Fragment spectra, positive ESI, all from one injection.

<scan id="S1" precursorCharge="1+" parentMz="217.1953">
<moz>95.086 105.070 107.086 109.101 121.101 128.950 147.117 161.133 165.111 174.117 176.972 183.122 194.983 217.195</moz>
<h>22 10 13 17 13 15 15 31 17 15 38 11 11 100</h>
<ion>"C7H11+" "C8H9+" "C8H11+" "C8H13+" "C9H13+" "" "C11H15+" "C12H17+" "" "" "" "" "" "C16H25+ precursor"</ion>
</scan>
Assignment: Composition C16H25+; not identified further. Elutes at 11.7 min.

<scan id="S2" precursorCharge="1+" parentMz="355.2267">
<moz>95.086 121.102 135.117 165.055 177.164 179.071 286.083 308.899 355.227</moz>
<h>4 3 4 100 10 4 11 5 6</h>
<ion>"" "" "" "C9H9O3+" "C13H21+" "C10H11O3+" "" "" "C23H31O3+ precursor"</ion>
</scan>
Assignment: Tentatively LL-Z1272.Episilon, CC(=CCc1c(O)cc(C)c(C=O)c1O)CCC1(C)C(C)CCC(=O)C1C or a related isomer (C23H32O4, [M+H-H2O]+). Elutes at 12.5 min.
Structure candidates for C23H32O4 [M+H-H2O]+, most likely first: 0.33 LL-Z1272.Episilon, CC(=CCc1c(O)cc(C)c(C=O)c1O)CCC1(C)C(C)CCC(=O)C1C | 0.67 other

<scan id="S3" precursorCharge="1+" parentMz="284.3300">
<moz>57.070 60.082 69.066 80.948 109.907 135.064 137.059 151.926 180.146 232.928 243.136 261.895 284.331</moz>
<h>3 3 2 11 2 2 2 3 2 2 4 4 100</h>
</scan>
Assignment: Fragments with one fitting formula: 60.082 C3H10N+, 57.070 C4H9+. No formula scored well. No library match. Elutes at 12.9 min.

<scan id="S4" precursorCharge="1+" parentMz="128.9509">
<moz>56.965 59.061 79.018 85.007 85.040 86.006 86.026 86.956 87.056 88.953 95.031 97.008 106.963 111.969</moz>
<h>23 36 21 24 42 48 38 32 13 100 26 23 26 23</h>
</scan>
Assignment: No formula scored well. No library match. Elutes at 13.0 min.

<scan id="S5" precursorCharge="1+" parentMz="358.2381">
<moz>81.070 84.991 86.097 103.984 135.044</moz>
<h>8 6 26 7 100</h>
<ion>"C6H9+" "C3HO3+" "C5H12N+" "" "C8H7O2+"</ion>
</scan>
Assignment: Likely formula C22H31NO3 ([M+H]+, ion C22H32NO3+). Likely class: Benzodioxoles. Elutes at 13.2 min.
Structure candidates for C22H31NO3 [M+H]+, most likely first: 0.30 CC(C)CNC(=O)C=CCCCCCCC=Cc1ccc2c(c1)OCO2 | 0.06 Dihydroretrofractamide B, CC(C)CNC(=O)C=CC=CCCCCCCc1ccc2c(c1)OCO2 | 0.64 other

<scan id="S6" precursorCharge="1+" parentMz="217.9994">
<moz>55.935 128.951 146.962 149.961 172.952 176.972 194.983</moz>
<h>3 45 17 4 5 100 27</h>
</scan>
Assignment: Likely inorganic or metal-containing ion. Elutes at 12.3 min.

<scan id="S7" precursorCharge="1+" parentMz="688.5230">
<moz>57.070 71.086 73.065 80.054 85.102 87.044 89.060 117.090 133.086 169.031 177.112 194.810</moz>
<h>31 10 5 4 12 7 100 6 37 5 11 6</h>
<ion>"C4H9+" "C5H11+" "C4H9O+" "" "C6H13+" "C4H7O2+" "C4H9O2+" "C6H13O2+" "C6H13O3+" "" "C8H17O4+" ""</ion>
</scan>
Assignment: Tentatively CCCCCCCCCCCCOCCOCCOCCOCCOCCOCCOCCOCCOCCOCCOCCO or a related isomer (C34H70O12, [M+NH4]+). Likely class: Organooxygen compounds. Elutes at 13.2 min.
Structure candidates for C34H70O12 [M+NH4]+, most likely first: 0.57 CCCCCCCCCCCCOCCOCCOCCOCCOCCOCCOCCOCCOCCOCCOCCO | 0.43 other

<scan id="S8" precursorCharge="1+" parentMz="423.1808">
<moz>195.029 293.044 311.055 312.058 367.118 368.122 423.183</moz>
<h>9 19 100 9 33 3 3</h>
<ion>"C9H7O5+" "C17H9O5+" "C17H11O6+" "" "C21H19O6+" "" "C25H27O6+ precursor"</ion>
</scan>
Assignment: [M+H]+ of C25H26O6; probably 8-prenylluteone, CC(C)=CCc1c(O)c(CC=C(C)C)c2occ(-c3ccc(O)cc3O)c(=O)c2c1O or a near isomer. Likely class: Isoflavonoids. Elutes at 12.1 min.
Structure candidates for C25H26O6 [M+H]+, most likely first: 0.27 8-prenylluteone, CC(C)=CCc1c(O)c(CC=C(C)C)c2occ(-c3ccc(O)cc3O)c(=O)c2c1O | 0.04 CC(C)=CCc1c(O)c(CC=C(C)C)c2occ(-c3ccc(O)c(O)c3)c(=O)c2c1O | 0.69 other

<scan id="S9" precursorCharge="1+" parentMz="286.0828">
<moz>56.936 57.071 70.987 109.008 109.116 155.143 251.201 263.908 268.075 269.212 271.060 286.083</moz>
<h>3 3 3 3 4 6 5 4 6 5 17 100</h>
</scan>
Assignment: Ion formula probably C14H12N3O4+. This scan alone may not settle the call. Elutes at 12.2 min.

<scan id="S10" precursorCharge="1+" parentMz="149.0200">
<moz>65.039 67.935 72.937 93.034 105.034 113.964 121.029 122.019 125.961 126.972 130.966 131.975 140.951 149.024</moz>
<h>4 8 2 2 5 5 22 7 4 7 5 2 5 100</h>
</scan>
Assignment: Likely inorganic or metal-containing ion. Elutes at 12.6 min.

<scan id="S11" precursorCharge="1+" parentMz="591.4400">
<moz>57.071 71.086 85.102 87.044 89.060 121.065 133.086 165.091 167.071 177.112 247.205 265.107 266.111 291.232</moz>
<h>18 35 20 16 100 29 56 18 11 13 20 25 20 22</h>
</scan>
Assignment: Fragments with one fitting formula: 133.086 C6H13O3+, 121.065 C8H9O+, 89.060 C4H9O2+, 87.044 C4H7O2+, 85.102 C6H13+, 71.086 C5H11+, 57.071 C4H9+. Often a marker: 133.086 (polyethylene glycol unit), 89.060 (polyethylene glycol unit); isomers are possible. No formula scored well. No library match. Elutes at 13.0 min.

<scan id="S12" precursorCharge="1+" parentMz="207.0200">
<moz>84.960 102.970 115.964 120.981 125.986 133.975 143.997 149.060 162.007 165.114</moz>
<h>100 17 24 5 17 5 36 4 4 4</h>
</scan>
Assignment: Reads as calcium adduct ion (CaC8H9NO3+). Elutes at 12.3 min.

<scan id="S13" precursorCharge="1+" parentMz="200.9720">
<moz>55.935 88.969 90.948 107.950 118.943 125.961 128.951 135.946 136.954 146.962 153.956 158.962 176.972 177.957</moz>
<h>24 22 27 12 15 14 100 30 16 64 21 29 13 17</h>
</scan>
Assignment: Likely inorganic or metal-containing ion. Elutes at 12.7 min.

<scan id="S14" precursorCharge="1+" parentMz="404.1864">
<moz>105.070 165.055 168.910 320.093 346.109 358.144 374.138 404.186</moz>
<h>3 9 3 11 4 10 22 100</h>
<ion>"C8H9+" "C9H9O3+" "" "C19H14NO4+" "C21H16NO4+" "C23H20NO3+" "C23H20NO4+" "C25H26NO4+ precursor"</ion>
</scan>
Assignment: Ion formula probably C25H26NO4+. Elutes at 12.6 min.

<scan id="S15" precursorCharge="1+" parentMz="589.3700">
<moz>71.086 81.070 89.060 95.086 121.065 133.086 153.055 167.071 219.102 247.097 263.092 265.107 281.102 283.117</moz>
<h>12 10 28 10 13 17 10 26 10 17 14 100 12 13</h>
<ion>"C5H11+" "C6H9+" "" "C7H11+" "C8H9O+" "" "C8H9O3+" "C9H11O3+" "C13H15O3+" "C14H15O4+" "C14H15O5+" "C14H17O5+" "C14H17O6+" "C14H19O6+"</ion>
</scan>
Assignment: Ion formula probably C34H53O8+. This scan alone may not settle the call. Elutes at 12.9 min.

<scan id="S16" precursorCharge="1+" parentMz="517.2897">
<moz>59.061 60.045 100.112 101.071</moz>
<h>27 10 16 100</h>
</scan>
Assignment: Fragments with one fitting formula: 101.071 C4H9N2O+, 100.112 C6H14N+, 60.045 C2H6NO+, 59.061 C2H7N2+. Tentative formulas, best first: C28H41N2O7+ (score 0.16, explains 85%). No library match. Elutes at 13.1 min.

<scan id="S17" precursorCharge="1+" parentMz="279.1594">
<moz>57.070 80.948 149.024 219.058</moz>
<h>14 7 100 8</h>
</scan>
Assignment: Tentative formulas, best first: C16H23O4+ (score 0.65, explains 52%). If right, neutral C16H22O4, [M+H]+. Assuming C16H23O4+: fragment formulas: 149.024 C8H5O3+, 57.070 C4H9+. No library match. Elutes at 12.9 min.

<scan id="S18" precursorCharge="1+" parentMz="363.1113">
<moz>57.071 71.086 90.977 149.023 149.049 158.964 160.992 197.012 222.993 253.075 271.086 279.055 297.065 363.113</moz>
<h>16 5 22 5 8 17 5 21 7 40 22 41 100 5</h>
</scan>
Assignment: Likely metal adduct ion. Elutes at 12.7 min.

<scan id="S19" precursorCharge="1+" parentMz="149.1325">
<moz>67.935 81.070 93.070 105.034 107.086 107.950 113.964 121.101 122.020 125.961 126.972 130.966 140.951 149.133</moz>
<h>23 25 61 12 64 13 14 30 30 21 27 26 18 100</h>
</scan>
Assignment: Composition C11H17+; not identified further. This scan alone may not settle the call. Elutes at 11.8 min.

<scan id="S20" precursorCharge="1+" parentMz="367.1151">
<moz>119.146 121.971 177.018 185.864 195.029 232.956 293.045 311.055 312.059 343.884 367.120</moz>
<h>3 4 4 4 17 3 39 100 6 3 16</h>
<ion>"" "" "" "" "C9H7O5+" "" "C17H9O5+" "C17H11O6+" "" "" "C21H19O6+ precursor"</ion>
</scan>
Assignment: Likely formula C21H18O6 ([M+H]+, ion C21H19O6+). Likely class: Isoflavonoids. Elutes at 12.0 min.

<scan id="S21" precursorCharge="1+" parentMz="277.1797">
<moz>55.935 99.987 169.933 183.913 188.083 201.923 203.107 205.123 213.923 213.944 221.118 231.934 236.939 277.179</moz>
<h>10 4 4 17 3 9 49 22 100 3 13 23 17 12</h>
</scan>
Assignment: Composition C17H25O3+; not identified further. This scan alone may not settle the call. Much of the strong signal is not assigned to this ion. Elutes at 12.6 min.

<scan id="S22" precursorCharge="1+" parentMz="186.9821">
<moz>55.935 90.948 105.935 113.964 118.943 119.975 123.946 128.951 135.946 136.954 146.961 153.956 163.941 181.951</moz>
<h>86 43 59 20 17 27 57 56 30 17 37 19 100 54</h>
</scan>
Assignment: Likely inorganic or metal-containing ion. Elutes at 11.9 min.

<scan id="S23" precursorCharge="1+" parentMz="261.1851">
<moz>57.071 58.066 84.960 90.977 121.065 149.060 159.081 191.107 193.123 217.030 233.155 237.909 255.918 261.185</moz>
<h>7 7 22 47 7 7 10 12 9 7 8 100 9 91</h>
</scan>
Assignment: Likely inorganic or metal-containing ion. Elutes at 11.8 min.

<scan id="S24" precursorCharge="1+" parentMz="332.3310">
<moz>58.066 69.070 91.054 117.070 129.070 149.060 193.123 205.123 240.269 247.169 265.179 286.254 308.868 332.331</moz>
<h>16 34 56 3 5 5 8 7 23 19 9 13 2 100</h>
<ion>"C3H8N+" "C5H9+" "C7H7+" "C9H9+" "" "" "" "" "C16H34N+" "" "" "" "" "C23H42N+ precursor"</ion>
</scan>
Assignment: Tentatively Benzyl-dimethyl-tetradecylammonium, CCCCCCCCCCCCCC[N+](C)(C)Cc1ccccc1 or a related isomer (C23H42N, [M]+). Likely class: Benzene and substituted derivatives. Elutes at 12.6 min.
Structure candidates for C23H42N [M]+, most likely first: 0.58 Benzyl-dimethyl-tetradecylammonium, CCCCCCCCCCCCCC[N+](C)(C)Cc1ccccc1 | 0.42 other

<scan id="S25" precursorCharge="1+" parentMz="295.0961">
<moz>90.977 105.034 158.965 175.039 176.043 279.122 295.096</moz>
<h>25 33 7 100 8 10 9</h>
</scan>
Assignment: Tentative formulas, best first: C18H15O4+ (score 0.56, explains 42%). If right, neutral C18H14O4, [M+H]+. Assuming C18H15O4+: fragments: 175.039 C10H7O3+, 105.034 C7H5O+. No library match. Elutes at 12.9 min.

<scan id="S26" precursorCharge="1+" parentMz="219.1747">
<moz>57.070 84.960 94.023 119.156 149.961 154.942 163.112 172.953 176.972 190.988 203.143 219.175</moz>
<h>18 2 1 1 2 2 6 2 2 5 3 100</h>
<ion>"C4H9+" "" "" "" "" "" "C11H15O+" "" "" "" "C14H19O+" "C15H23O+ precursor"</ion>
</scan>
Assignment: Ion formula probably C15H23O+. This scan alone may not settle the call. Elutes at 12.2 min.

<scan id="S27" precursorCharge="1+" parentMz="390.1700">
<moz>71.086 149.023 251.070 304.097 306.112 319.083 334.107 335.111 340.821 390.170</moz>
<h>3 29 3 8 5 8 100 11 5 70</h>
<ion>"" "C8H5O3+" "" "C19H14NO3+" "C19H16NO3+" "" "C20H16NO4+" "" "" "C24H24NO4+ precursor"</ion>
</scan>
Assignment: Likely formula C24H23NO4 ([M+H]+, ion C24H24NO4+). Elutes at 11.8 min.

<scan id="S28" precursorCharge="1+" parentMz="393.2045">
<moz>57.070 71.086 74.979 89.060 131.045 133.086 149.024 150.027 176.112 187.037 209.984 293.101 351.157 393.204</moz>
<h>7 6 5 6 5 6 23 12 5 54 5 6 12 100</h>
<ion>"C4H9+" "C5H11+" "" "" "" "" "C8H5O3+" "" "" "C9H8NaO3+" "" "" "C20H24NaO4+" "C23H30NaO4+ precursor"</ion>
</scan>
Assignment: Likely formula C23H30O4 ([M+Na]+, ion C23H30NaO4+). This scan alone may not settle the call. Elutes at 12.3 min.

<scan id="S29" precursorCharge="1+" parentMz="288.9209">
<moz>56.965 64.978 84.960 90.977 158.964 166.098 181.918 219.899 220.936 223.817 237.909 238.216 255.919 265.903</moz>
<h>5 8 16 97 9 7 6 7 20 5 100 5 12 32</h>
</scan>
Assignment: Likely inorganic or metal-containing ion. Elutes at 12.6 min.

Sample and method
MS platform: Q-Exactive plus
Method: MS1 resolution 17K, TOP4
Run type: standard
Material: NIH standard mixture
Dose: concentration level 2
Data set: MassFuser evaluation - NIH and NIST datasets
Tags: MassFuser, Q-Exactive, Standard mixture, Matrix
